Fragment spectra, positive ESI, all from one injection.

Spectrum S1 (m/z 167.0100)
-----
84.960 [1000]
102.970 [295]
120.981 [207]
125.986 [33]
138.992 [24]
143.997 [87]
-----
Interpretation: Probably not a sample metabolite as such: calcium adduct ion, CaC3H8N2O2Na+. Confidence 0.86. Observed at 9.0 min.

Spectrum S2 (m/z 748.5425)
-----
75.044 [81] (C3H7O2+)
83.882 [37]
87.044 [76] (C4H7O2+)
87.080 [44] (C5H11O+)
89.060 [748] (C4H9O2+)
89.898 [36]
101.060 [395] (C5H9O2+)
103.075 [1000] (C5H11O2+)
115.076 [491] (C6H11O2+)
117.091 [434] (C6H13O2+)
117.116 [40]
122.984 [35]
123.922 [40]
131.071 [42] (C6H11O3+)
131.930 [38]
133.086 [282] (C6H13O3+)
147.102 [466] (C7H15O3+)
161.118 [319] (C8H17O3+)
173.118 [76] (C9H17O3+)
175.133 [53] (C9H19O3+)
191.128 [92] (C9H19O4+)
205.144 [147] (C10H21O4+)
219.161 [50]
249.170 [46] (C12H25O5+)
447.347 [65]
580.039 [47]
723.897 [57]
-----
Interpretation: Ion C36H78NO14+, likely [M+NH4]+ of C36H74O14; structure open. Confidence 0.77. Observed at 9.0 min.

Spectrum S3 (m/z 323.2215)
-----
81.070 [201] (C6H9+)
93.070 [69] (C7H9+)
95.049 [93] (C6H7O+)
95.086 [186] (C7H11+)
97.065 [86] (C6H9O+)
105.070 [92] (C8H9+)
107.086 [90] (C8H11+)
109.065 [186] (C7H9O+)
109.101 [82] (C8H13+)
119.086 [249] (C9H11+)
121.101 [243] (C9H13+)
123.081 [269] (C8H11O+)
133.101 [346] (C10H13+)
135.081 [66] (C9H11O+)
135.117 [85] (C10H15+)
137.096 [66] (C9H13O+)
139.075 [66] (C8H11O2+)
147.117 [301] (C11H15+)
149.097 [58] (C10H13O+)
151.076 [73] (C9H11O2+)
151.112 [91] (C10H15O+)
161.133 [78] (C12H17+)
169.086 [70] (C9H13O3+)
171.117 [64] (C13H15+)
189.126 [74]
213.164 [190] (C16H21+)
231.174 [194] (C16H23O+ (C3H8O3 lost))
259.174 [64]
259.204 [61]
263.163 [70]
265.176 [64]
287.199 [66]
291.157 [1000]
305.176 [85]
305.211 [170] (C19H29O3+ (H2O lost))
323.221 [626] (C19H31O4+ (precursor))
-----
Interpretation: Ion C19H31O4+, likely [M+H]+ of C19H30O4; structure open. Confidence 0.77. Observed at 9.2 min.

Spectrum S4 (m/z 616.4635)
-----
87.044 [105] (C4H7O2+)
89.060 [241] (C4H9O2+)
97.065 [39]
101.060 [60] (C5H9O2+)
101.096 [53] (C6H13O+)
115.075 [215] (C6H11O2+)
117.054 [33]
117.091 [1000] (C6H13O2+)
131.071 [416] (C6H11O3+)
133.086 [133] (C6H13O3+)
145.087 [114] (C7H13O3+)
175.133 [340] (C9H19O3+)
196.152 [30]
233.174 [142] (C12H25O4+)
244.260 [31]
291.216 [39]
306.928 [30]
447.349 [51]
543.322 [33]
602.048 [45]
-----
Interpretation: [M+NH4]+ of C30H62O11; best candidate, uncertain: PPG (10), CC(O)COC(C)COC(C)COC(C)COC(C)COC(C)COC(C)COC(C)COC(C)COC(C)CO. Likely class: Organooxygen compounds. Confidence 0.53. Observed at 9.2 min.
Ranked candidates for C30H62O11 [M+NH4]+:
PPG (10), CC(O)COC(C)COC(C)COC(C)COC(C)COC(C)COC(C)COC(C)COC(C)COC(C)CO, p=0.53
none of these, p=0.47

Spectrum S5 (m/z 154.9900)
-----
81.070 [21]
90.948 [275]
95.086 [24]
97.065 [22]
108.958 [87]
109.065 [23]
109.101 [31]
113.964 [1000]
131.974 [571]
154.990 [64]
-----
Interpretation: Probably not a sample metabolite as such: iron adduct ion, FeC4H7N2O+. Confidence 0.92. Observed at 9.3 min.

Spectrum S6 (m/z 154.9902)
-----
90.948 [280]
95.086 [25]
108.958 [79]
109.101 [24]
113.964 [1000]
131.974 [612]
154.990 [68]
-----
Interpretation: Probably not a sample metabolite as such: iron adduct ion, FeC4H7N2O+. Confidence 0.92. Observed at 9.4 min.

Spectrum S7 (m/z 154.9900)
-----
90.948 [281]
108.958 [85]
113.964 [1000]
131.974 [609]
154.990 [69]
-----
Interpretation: Probably not a sample metabolite as such: iron adduct ion, FeC4H7N2O+. Confidence 0.92. Observed at 9.5 min.

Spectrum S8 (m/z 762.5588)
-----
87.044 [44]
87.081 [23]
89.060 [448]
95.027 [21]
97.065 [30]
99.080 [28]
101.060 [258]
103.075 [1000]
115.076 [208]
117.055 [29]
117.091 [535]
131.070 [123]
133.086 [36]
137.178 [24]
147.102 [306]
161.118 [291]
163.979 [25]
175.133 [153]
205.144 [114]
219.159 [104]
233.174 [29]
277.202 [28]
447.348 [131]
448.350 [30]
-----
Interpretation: By mass alone: 161.118 C8H17O3+, 147.102 C7H15O3+, 131.070 C6H11O3+, 117.091 C6H13O2+, 115.076 C6H11O2+, 103.075 C5H11O2+, 101.060 C5H9O2+, 89.060 C4H9O2+. Commonly read as 89.060 (polyethylene glycol unit), though other structures fit. Observed at 9.5 min.

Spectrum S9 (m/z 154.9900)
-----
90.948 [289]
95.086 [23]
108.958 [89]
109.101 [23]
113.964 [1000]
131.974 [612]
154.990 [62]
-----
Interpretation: Probably not a sample metabolite as such: iron adduct ion, FeC4H7N2O+. Confidence 0.92. Observed at 9.7 min.

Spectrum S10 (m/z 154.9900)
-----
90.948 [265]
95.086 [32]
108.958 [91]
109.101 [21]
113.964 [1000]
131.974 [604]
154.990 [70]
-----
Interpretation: Probably not a sample metabolite as such: iron adduct ion, FeC4H7N2O+. Confidence 0.92. Observed at 9.8 min.

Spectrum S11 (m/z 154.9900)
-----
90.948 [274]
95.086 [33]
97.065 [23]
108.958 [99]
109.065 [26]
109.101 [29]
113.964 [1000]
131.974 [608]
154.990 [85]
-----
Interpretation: Probably not a sample metabolite as such: iron adduct ion, FeC4H7N2O+. Confidence 0.92. Observed at 9.9 min.

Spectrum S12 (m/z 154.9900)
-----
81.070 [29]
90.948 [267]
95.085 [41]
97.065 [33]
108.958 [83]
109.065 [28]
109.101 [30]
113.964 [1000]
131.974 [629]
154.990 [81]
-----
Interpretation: Probably not a sample metabolite as such: iron adduct ion, FeC4H7N2O+. Confidence 0.92. Observed at 10.0 min.

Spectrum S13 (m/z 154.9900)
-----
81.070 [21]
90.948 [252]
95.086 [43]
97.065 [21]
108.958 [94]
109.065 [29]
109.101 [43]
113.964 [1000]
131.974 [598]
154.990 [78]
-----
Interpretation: Probably not a sample metabolite as such: iron adduct ion, FeC4H7N2O+. Confidence 0.92. Observed at 10.1 min.

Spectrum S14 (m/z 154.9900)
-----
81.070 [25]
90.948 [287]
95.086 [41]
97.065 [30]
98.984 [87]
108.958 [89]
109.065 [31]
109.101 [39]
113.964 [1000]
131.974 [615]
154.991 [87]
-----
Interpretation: Probably not a sample metabolite as such: iron adduct ion, FeC4H7N2O+. Confidence 0.92. Observed at 10.2 min.

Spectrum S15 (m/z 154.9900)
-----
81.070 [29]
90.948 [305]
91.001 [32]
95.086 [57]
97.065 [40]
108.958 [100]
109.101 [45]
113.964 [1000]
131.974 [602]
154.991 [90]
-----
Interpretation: Probably not a sample metabolite as such: iron adduct ion, FeC4H7N2O+. Confidence 0.92. Observed at 10.5 min.

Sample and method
Species: Pseudo-nitzschia delicatissima
Acquired on: Q-Exactive
Extract: filtered (DOM)
Material: culture dissolved organic matter
Study: Pseudonitzschia Metabolomes
